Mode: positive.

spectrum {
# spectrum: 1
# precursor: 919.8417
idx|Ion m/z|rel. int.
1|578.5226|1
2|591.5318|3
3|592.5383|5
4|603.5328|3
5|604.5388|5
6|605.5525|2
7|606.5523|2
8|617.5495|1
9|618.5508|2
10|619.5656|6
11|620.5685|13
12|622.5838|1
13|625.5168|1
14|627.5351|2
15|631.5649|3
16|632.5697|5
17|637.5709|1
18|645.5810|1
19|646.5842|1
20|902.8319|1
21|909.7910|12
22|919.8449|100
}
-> Tentative composition C57H111N2O6+. Another ion of the same compound would help confirm this. Eluted at 10.9 min.
Peak assignments: 605.5525 C39H73O4+ | 625.5168 C36H69N2O6+ | 637.5709 C40H77O5+ | 919.8449 C57H111N2O6+ (precursor)

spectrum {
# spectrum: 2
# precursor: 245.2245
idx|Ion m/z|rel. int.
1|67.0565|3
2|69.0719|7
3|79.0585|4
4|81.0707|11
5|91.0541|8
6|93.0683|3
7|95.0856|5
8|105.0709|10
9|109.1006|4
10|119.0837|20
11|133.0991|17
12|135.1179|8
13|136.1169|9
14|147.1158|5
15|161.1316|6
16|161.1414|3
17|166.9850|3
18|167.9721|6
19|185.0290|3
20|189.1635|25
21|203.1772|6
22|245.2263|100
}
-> Precursor loses C3H6 to 203.1772. By mass alone: 109.1006 C8H13+, 95.0856 C7H11+, 91.0541 C7H7+, 81.0707 C6H9+. No confident formula. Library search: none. Eluted at 11.0 min.

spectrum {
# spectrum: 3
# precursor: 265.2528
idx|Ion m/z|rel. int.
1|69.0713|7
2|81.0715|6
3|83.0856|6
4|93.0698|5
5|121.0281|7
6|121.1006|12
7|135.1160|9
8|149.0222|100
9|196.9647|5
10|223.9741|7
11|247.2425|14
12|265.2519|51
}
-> Composition C18H33O+; not identified further. Some main peaks are unassigned, so the spectrum may be mixed. Eluted at 10.6 min.

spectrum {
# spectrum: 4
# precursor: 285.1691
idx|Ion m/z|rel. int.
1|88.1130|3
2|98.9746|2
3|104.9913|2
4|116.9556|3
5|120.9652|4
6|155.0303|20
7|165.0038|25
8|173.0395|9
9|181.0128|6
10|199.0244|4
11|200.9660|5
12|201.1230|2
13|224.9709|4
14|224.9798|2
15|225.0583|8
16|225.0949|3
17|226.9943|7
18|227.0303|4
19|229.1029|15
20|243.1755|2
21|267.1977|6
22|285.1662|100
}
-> By mass alone: 88.1130 C5H14N+. No confident formula. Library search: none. Eluted at 11.9 min.

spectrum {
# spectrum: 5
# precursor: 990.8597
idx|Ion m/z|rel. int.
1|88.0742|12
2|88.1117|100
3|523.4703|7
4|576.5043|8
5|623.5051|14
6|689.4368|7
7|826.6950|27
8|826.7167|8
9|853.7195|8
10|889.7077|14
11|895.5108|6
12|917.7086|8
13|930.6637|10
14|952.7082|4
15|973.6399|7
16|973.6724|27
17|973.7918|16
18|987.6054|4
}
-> By mass alone: 88.1117 C5H14N+, 88.0742 C4H10NO+. No confident formula. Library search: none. Eluted at 10.1 min.

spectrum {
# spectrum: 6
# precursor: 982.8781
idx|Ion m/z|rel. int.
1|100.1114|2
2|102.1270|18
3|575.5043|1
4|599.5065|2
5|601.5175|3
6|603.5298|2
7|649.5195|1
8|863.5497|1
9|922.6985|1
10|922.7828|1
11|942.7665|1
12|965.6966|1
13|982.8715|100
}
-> Tentative composition C63H116NO6+. Likely class: Glycerolipids. Eluted at 10.3 min.
Peak assignments: 575.5043 C37H67O4+ | 599.5065 C39H67O4+ | 601.5175 C39H69O4+ | 603.5298 C39H71O4+ | 982.8715 C63H116NO6+ (precursor)

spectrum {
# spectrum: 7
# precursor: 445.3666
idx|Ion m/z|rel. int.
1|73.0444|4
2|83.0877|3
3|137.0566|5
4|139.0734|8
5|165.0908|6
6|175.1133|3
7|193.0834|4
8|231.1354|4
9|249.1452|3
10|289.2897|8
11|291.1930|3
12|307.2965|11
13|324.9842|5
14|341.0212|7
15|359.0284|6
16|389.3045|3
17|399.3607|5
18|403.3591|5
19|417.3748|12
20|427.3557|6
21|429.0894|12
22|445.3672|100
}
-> Composition C29H49O3+; not identified further. This scan alone may not settle the call. Eluted at 11.3 min.

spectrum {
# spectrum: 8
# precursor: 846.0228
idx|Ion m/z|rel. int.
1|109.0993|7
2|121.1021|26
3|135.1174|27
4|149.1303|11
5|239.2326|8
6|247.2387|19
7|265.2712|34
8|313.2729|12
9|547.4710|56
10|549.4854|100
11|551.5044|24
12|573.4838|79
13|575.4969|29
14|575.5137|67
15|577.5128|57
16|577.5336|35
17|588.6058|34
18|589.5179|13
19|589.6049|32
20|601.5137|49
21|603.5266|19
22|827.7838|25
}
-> By mass alone: 135.1174 C10H15+, 121.1021 C9H13+. No confident formula. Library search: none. Eluted at 10.4 min.

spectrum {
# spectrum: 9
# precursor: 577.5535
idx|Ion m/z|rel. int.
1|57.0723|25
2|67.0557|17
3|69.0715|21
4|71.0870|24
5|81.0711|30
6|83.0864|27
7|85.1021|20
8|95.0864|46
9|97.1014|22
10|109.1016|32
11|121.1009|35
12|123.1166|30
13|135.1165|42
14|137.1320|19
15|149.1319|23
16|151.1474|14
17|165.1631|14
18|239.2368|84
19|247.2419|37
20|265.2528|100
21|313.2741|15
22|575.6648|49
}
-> By mass alone: 149.1319 C11H17+, 137.1320 C10H17+, 135.1165 C10H15+, 123.1166 C9H15+, 121.1009 C9H13+, 109.1016 C8H13+, 97.1014 C7H13+, 95.0864 C7H11+, 85.1021 C6H13+, 83.0864 C6H11+. No confident formula. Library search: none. Eluted at 10.6 min.

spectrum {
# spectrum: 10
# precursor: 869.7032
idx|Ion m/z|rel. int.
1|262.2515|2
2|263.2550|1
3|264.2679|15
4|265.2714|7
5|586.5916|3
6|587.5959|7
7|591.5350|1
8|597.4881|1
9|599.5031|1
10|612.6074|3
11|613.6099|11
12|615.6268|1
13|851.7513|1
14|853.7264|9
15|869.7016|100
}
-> Composition C53H98KO6+; not identified further. Another ion of the same compound would help confirm this. Eluted at 10.4 min.

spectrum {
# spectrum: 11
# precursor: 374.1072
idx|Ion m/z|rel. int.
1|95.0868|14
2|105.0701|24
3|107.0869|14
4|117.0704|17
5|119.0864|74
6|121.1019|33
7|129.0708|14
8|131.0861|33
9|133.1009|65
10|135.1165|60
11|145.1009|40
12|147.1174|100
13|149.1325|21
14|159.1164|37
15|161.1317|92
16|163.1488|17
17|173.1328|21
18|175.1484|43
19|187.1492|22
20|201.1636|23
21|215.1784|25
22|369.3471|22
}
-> By mass alone: 173.1328 C13H17+, 163.1488 C12H19+, 159.1164 C12H15+, 149.1325 C11H17+, 147.1174 C11H15+, 145.1009 C11H13+, 135.1165 C10H15+, 133.1009 C10H13+, 131.0861 C10H11+, 129.0708 C10H9+, 121.1019 C9H13+, 119.0864 C9H11+, 117.0704 C9H9+, 105.0701 C8H9+. Formula candidates: C15H20NO10+ (score 0.45, explains 88%); C19H20NO5S+ (score 0.35, explains 88%); C20H22ClNO2P+ (score 0.12, explains 92%). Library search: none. Eluted at 10.9 min.

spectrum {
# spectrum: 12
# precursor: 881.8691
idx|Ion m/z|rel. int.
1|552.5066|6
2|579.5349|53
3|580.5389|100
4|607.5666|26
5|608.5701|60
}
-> Tentative composition C55H113N2O5+. Another ion of the same compound would help confirm this. Eluted at 11.0 min.

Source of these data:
Preparation in this study: Serum lipid extraction.
Method: LC-QTOF positive mode
Run type: pooled QC
Dataset: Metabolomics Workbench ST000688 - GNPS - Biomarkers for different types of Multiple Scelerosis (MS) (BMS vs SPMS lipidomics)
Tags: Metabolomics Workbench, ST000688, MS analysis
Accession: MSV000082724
